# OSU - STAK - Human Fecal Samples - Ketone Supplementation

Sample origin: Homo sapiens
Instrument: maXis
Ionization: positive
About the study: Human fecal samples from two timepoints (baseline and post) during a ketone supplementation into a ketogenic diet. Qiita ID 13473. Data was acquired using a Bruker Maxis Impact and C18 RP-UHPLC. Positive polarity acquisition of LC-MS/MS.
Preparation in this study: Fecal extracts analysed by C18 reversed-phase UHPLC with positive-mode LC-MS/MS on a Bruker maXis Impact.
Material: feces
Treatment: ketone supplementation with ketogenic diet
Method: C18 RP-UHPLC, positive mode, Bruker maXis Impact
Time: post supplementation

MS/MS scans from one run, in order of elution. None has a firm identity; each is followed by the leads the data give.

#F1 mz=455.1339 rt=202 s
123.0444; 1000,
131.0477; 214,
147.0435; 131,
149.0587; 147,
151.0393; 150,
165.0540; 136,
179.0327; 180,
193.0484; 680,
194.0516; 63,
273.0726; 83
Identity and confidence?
Tentative composition C24H23O9+. (p = 0.78).
Peak assignments: m/z 123.0444 C7H7O2+; m/z 147.0435 C9H7O2+; m/z 149.0587 C9H9O2+; m/z 151.0393 C8H7O3+; m/z 165.0540 C9H9O3+; m/z 179.0327 C9H7O4+; m/z 193.0484 C10H9O4+

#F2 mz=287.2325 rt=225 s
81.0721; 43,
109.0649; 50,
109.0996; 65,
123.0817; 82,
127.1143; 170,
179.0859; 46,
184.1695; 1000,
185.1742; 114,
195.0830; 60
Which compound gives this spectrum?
Formula candidates: C15H31N2O3+, score 0.31. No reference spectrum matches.

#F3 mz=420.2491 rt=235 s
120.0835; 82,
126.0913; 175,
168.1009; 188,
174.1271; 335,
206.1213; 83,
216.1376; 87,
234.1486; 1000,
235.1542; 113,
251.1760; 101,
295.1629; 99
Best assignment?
Tentative composition C22H34N3O5+. (p = 0.76).
Peak assignments: m/z 126.0913 C7H12NO+; m/z 168.1009 C9H14NO2+; m/z 174.1271 C12H16N+; m/z 216.1376 C14H18NO+; m/z 234.1486 C14H20NO2+; m/z 251.1760 C14H23N2O2+

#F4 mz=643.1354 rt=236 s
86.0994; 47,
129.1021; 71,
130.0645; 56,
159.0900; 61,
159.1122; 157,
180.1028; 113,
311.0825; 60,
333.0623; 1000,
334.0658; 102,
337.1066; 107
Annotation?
The ion is C24H28N8NaO8S2+. A better scan would help confirm this. (p = 0.96).
Peak assignments: m/z 129.1021 C6H13N2O+; m/z 130.0645 C9H8N+; m/z 159.1122 C7H15N2O2+

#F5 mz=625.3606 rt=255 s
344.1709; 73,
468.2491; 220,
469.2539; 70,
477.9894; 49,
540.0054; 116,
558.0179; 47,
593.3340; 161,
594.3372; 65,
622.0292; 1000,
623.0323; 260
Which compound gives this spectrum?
Tentative composition C34H49N4O7+. A better scan would help confirm this. Some main peaks are unassigned, so the spectrum may be mixed.

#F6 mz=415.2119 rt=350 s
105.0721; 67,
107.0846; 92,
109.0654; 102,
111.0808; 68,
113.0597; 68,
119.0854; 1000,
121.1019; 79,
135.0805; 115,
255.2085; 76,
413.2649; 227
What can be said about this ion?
Tentative composition C24H31O6+. (p = 0.56).
Peak assignments: m/z 107.0846 C8H11+; m/z 109.0654 C7H9O+; m/z 111.0808 C7H11O+; m/z 113.0597 C6H9O2+; m/z 119.0854 C9H11+; m/z 135.0805 C9H11O+
Ranked candidates for C24H32O7 [M+H-H2O]+: 0.44 COCC(Cc1ccc(OC)c(OC)c1)C(COC)Cc1cc(OC)c2c(c1)OCO2; 0.56 other

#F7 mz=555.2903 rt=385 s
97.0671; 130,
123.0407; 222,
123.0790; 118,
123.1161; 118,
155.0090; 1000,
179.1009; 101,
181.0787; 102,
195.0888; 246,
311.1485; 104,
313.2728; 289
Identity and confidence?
Tentative composition C25H48O11P+. Another ion of the same compound would help confirm this.

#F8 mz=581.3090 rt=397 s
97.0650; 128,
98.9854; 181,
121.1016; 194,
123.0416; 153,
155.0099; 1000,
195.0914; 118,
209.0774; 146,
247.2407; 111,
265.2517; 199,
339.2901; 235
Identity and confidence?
Tentative composition C27H50O11P+. Another ion of the same compound would help confirm this. (p = 0.58).
Peak assignments: m/z 97.0650 C6H9O+; m/z 121.1016 C9H13+; m/z 155.0099 C3H8O5P+; m/z 247.2407 C18H31+; m/z 265.2517 C18H33O+; m/z 339.2901 C21H39O3+
